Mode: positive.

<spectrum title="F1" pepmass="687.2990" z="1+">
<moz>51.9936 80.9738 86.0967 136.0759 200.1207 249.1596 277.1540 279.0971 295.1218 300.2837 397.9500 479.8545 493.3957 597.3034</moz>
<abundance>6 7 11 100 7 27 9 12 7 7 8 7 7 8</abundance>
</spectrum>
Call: Fragments: 597.3034 C30H41N6O7+, 279.0971 C13H15N2O5+, 277.1540 C15H21N2O3+, 249.1596 C14H21N2O2+, 136.0759 C8H10NO+, 86.0967 C5H12N+. Ion formula probably C32H43N6O11+. Observed at 2.9 min.
Structure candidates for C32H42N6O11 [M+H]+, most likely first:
  CC(C)CC(NC(=O)C(N)Cc1ccc(O)cc1)C(=O)NC(CC(=O)O)C(=O)NC(CC(N)=O)C(=O)NC(Cc1ccc(O)cc1)C(=O)O (6%)
  CCC(C)C(NC(=O)C(CC(=O)O)NC(=O)C(N)Cc1ccc(O)cc1)C(=O)NC(CC(N)=O)C(=O)NC(Cc1ccc(O)cc1)C(=O)O (5%)
  CC(C)CC(NC(=O)C(N)Cc1ccc(O)cc1)C(=O)NC(Cc1ccc(O)cc1)C(=O)NC(CC(=O)O)C(=O)NC(CC(N)=O)C(=O)O (3%)
  none of these (86%)

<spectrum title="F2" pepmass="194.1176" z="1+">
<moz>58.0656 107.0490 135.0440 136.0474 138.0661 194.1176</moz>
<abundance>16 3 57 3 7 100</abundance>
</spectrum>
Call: Fragment formulas: 135.0440 C8H7O2+, 58.0656 C3H8N+. [M]+ of C11H16NO2; best candidate, uncertain: (4-carboxyphenyl)methyl-trimethylazanium, C[N+](C)(C)Cc1ccc(C(=O)O)cc1. Observed at 2.8 min.
Structure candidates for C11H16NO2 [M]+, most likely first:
  (4-carboxyphenyl)methyl-trimethylazanium, C[N+](C)(C)Cc1ccc(C(=O)O)cc1 (57%)
  (3-carboxyphenyl)methyl-trimethylazanium, C[N+](C)(C)Cc1cccc(C(=O)O)c1 (6%)
  none of these (37%)

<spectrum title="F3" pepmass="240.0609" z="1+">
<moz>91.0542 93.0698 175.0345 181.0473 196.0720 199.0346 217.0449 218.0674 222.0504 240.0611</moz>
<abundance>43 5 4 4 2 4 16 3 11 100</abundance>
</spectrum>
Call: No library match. Formula: undetermined. Neutral losses: H2O to 222.0504. Observed at 3.0 min.

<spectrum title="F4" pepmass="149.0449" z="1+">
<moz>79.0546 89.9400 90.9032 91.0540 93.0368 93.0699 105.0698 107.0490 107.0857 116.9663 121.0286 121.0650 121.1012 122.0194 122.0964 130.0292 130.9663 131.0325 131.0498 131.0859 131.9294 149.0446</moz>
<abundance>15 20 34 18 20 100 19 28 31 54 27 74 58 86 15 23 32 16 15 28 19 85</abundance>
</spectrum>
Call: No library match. Formula: undetermined. By mass alone: 79.0546 C6H7+. Observed at 2.9 min.

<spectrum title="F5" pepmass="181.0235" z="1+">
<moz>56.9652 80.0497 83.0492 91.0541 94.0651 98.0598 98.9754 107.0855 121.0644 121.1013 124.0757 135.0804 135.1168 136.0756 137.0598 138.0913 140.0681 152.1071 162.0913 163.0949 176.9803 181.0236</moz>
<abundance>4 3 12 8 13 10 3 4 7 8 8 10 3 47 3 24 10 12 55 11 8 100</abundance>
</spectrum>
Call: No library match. Formula: undetermined. Observed at 3.0 min.

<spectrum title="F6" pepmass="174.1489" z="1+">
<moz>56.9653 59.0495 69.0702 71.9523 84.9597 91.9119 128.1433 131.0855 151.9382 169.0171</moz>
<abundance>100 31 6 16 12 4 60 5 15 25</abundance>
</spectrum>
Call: Fragments: 128.1433 C8H18N+, 69.0702 C5H9+, 59.0495 C3H7O+. C9H20NO2+; most likely C9H19NO2 as [M+H]+. No structure assigned. Some main peaks are unassigned, so the spectrum may be mixed. Observed at 2.9 min.

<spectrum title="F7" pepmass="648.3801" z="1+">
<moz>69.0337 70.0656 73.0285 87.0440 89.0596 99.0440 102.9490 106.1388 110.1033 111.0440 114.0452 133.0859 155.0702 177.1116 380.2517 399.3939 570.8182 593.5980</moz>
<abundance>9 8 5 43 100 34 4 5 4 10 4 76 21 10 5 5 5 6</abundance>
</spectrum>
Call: Peaks explained: 155.0702 C8H11O3+, 133.0859 C6H13O3+, 111.0440 C6H7O2+, 99.0440 C5H7O2+, 89.0596 C4H9O2+, 87.0440 C4H7O2+. C28H58NO15+; most likely C28H54O15 as [M+NH4]+. No structure assigned. Observed at 3.0 min.

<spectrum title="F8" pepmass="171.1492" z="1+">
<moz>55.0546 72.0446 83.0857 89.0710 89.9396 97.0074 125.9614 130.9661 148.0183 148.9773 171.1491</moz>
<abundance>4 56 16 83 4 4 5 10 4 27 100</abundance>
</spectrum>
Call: Fragments: 89.0710 C3H9N2O+, 83.0857 C6H11+, 72.0446 C3H6NO+, 55.0546 C4H7+. C9H19N2O+; most likely C9H18N2O as [M+H]+. No structure assigned. Observed at 3.0 min.
Structure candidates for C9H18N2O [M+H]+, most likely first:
  3-Cyclohexyl-1,1-dimethylurea, CN(C)C(=O)NC1CCCCC1 (50%)
  none of these (50%)

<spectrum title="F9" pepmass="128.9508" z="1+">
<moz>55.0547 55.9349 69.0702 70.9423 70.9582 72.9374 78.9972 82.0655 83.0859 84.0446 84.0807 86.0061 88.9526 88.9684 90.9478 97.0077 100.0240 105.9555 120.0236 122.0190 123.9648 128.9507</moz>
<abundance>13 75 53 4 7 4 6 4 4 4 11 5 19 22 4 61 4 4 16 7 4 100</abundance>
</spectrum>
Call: Likely inorganic or metal-containing ion. Observed at 2.9 min.

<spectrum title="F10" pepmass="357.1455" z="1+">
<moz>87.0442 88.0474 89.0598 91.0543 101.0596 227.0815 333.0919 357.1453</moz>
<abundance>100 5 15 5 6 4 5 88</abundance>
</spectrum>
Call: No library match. Tentative formulas, best first: C22H22NaO3+ (65% of fragment height); C14H26N2NaO5S+ (77% of fragment height). By mass alone: 101.0596 C5H9O2+, 89.0598 C4H9O2+, 87.0442 C4H7O2+. Observed at 3.0 min.

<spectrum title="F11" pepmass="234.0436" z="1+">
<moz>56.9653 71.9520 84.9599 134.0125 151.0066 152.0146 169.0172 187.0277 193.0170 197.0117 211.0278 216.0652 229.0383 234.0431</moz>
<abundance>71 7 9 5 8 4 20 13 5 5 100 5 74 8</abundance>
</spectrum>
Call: Likely calcium adduct ion: CaC10H12NO3+. Observed at 3.0 min.

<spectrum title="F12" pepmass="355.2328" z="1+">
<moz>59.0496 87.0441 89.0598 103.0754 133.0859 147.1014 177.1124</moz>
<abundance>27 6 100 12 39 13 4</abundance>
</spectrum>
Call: Fragments: 133.0859 C6H13O3+, 89.0598 C4H9O2+, 59.0496 C3H7O+. [M+H]+ of C16H34O8; a weak lead is COCCOCCOCCOCCOCCOCCOCCCO or something close to it. Observed at 2.8 min.
Structure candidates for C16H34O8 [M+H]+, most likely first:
  COCCOCCOCCOCCOCCOCCOCCOC (23%)
  COCCOCCOCCOCCOCCOCCOCCCO (5%)
  none of these (72%)

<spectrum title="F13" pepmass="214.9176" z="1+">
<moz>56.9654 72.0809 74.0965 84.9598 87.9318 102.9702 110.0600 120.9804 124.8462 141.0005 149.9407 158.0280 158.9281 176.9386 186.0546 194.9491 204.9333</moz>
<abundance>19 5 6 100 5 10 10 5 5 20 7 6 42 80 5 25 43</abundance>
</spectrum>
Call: Likely inorganic or metal-containing ion. Observed at 2.9 min.

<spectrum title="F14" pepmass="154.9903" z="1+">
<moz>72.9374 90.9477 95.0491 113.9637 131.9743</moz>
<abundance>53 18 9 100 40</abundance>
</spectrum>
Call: Likely inorganic or metal-containing ion. Observed at 2.8 min.

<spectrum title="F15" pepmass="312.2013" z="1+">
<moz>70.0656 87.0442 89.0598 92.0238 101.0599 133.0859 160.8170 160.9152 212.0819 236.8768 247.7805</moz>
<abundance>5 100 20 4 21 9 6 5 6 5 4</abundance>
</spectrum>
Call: Main product ions: 133.0859 C6H13O3+, 101.0599 C5H9O2+, 89.0598 C4H9O2+, 87.0442 C4H7O2+. Ion formula probably C13H30NO7+. Observed at 2.8 min.
Structure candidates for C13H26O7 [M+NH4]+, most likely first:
  COCCOCCOCCOCCOCCC(=O)OC (7%)
  COCCOCCOCCOCCOCCOC(C)=O (7%)
  none of these (86%)

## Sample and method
Species: Homo sapiens
Mass spectrometer: Q Exactive
Study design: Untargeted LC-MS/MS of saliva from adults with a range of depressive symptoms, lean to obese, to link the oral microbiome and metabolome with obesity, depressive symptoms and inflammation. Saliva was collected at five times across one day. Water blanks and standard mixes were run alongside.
Time: 10:00 h
Material: saliva
Extract: 80% methanol
Title: SEED - Saliva Dataset
